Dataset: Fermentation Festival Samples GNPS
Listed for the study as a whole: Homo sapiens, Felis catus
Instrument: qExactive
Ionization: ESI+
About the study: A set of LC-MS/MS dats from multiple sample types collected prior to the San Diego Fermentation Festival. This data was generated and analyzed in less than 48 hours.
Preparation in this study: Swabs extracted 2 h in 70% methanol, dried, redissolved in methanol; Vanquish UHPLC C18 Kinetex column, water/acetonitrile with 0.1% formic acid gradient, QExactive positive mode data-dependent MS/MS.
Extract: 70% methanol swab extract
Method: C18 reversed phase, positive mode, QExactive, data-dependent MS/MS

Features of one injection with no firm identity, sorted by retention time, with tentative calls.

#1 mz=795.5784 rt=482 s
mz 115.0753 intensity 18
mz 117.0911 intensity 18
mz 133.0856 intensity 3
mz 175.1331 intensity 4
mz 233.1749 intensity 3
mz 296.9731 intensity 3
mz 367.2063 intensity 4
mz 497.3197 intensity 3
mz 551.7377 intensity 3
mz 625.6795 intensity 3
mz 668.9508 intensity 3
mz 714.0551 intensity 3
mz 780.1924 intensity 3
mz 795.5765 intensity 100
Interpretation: Fragments with one fitting formula: 133.0856 C6H13O3+, 117.0911 C6H13O2+, 115.0753 C6H11O2+.

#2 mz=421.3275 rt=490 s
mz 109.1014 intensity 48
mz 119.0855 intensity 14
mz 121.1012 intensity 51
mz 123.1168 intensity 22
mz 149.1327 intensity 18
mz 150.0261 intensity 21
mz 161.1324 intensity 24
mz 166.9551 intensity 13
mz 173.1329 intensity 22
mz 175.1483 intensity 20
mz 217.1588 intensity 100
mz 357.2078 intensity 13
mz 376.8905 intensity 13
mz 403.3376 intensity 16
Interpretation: Fragments with one fitting formula: 173.1329 C13H17+, 161.1324 C12H17+, 149.1327 C11H17+, 123.1168 C9H15+, 119.0855 C9H11+, 109.1014 C8H13+.

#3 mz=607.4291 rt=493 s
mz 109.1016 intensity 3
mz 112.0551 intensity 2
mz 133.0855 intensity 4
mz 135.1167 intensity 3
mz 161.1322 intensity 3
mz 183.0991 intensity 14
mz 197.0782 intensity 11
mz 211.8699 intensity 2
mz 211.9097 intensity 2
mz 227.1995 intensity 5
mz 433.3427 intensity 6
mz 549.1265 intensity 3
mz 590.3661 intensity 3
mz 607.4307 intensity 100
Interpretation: Fragments with one fitting formula: 161.1322 C12H17+, 135.1167 C10H15+, 109.1016 C8H13+.

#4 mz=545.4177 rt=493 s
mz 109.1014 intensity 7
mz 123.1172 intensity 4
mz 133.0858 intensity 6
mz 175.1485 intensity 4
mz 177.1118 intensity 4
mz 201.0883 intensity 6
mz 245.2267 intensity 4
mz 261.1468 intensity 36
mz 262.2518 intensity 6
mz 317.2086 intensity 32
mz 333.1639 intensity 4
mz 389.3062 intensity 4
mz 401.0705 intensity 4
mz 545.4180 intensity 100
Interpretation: Fragments with one fitting formula: 133.0858 C6H13O3+, 123.1172 C9H15+, 109.1014 C8H13+.

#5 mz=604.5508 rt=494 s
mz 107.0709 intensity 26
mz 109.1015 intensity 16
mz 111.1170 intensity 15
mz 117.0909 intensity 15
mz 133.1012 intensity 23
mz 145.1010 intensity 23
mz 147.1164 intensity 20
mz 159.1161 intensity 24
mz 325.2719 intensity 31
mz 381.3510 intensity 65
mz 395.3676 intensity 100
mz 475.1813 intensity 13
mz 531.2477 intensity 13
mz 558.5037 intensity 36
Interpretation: Fragments with one fitting formula: 159.1161 C12H15+, 147.1164 C11H15+, 145.1010 C11H13+, 133.1012 C10H13+, 117.0909 C6H13O2+, 111.1170 C8H15+, 109.1015 C8H13+, 107.0709 C4H11O3+.

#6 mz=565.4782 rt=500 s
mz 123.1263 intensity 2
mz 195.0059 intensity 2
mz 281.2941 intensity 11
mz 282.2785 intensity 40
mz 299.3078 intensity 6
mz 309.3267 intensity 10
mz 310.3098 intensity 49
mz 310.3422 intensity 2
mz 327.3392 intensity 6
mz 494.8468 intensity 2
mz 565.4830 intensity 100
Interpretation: Unassigned.

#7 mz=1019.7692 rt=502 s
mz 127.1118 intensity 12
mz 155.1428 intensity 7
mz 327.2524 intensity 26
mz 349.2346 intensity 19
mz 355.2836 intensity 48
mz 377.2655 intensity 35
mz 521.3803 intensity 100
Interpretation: Fragments with one fitting formula: 155.1428 C10H19O+, 127.1118 C8H15O+.

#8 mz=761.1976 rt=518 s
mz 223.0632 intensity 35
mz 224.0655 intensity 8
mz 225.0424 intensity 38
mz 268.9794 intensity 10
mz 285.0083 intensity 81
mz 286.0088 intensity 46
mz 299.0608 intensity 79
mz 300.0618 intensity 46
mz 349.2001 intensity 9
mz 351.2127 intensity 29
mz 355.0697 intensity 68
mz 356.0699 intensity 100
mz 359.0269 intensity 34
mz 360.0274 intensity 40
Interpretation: Likely siloxane background ion.

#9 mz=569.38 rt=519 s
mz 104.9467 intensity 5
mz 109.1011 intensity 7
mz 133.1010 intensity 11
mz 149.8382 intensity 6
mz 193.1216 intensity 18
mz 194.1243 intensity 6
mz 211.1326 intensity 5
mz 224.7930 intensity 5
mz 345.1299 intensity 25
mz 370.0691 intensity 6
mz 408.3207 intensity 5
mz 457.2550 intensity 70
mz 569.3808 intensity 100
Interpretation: Fragments with one fitting formula: 133.1010 C10H13+, 109.1011 C8H13+.

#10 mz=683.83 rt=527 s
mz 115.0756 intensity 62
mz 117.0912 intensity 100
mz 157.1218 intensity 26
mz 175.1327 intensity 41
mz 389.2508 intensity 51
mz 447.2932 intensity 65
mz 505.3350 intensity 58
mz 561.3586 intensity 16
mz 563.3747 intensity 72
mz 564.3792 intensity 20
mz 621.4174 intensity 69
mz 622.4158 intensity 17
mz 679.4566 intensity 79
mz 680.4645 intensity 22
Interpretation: Fragments with one fitting formula: 117.0912 C6H13O2+, 115.0756 C6H11O2+.

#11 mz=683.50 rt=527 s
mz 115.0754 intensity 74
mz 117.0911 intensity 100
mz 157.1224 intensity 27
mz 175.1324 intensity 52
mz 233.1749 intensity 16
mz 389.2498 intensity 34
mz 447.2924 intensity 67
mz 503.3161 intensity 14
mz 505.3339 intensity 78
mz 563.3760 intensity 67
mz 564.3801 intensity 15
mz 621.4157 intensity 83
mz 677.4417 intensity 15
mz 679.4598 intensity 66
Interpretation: Fragments with one fitting formula: 157.1224 C9H17O2+, 117.0911 C6H13O2+, 115.0754 C6H11O2+.

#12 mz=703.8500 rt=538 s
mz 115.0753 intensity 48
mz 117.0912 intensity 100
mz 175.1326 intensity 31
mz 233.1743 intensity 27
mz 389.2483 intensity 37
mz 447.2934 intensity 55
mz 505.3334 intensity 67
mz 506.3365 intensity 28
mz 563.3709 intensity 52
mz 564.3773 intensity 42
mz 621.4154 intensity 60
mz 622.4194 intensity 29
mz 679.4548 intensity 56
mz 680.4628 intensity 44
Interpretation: Fragments with one fitting formula: 117.0912 C6H13O2+, 115.0753 C6H11O2+.

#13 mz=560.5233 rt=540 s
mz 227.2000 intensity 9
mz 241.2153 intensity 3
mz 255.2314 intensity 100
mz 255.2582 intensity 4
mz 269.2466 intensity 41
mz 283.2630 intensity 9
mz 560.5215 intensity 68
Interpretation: Not annotated.

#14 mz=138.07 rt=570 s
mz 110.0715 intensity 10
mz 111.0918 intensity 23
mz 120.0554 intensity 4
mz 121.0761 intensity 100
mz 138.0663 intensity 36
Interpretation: Unassigned.

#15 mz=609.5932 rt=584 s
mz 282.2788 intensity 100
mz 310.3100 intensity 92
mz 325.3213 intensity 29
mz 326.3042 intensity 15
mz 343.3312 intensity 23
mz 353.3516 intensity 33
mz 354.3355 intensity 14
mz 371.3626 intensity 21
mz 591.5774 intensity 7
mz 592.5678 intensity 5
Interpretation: Unknown.

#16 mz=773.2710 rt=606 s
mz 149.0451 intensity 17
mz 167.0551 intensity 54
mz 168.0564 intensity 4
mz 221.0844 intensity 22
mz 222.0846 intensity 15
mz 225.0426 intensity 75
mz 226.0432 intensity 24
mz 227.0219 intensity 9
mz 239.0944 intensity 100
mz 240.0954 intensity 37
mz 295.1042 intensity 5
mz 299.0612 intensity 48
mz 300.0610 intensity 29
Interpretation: Likely siloxane background ion.

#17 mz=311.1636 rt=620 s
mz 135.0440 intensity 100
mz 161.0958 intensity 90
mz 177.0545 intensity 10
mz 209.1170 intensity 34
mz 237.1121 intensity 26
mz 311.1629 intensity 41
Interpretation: Unknown.

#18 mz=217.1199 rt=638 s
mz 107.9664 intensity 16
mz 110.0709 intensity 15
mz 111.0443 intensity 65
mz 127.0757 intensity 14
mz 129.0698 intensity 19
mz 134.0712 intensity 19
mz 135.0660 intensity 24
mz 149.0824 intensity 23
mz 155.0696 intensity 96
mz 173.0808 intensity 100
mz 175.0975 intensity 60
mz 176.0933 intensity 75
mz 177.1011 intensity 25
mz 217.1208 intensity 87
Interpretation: Fragments with one fitting formula: 173.0808 C8H13O4+, 134.0712 C7H8N3+, 127.0757 C7H11O2+, 111.0443 C6H7O2+, 110.0709 C5H8N3+.

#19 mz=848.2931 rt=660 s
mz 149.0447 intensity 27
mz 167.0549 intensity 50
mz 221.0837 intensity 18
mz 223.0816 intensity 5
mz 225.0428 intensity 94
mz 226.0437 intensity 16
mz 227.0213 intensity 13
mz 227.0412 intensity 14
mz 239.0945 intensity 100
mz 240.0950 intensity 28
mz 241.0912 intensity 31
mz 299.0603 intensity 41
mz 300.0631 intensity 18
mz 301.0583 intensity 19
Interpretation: Likely siloxane background ion.

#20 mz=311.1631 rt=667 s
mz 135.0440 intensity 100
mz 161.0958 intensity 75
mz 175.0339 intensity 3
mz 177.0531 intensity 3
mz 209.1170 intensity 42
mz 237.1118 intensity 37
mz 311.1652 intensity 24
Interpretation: No confident match or formula.
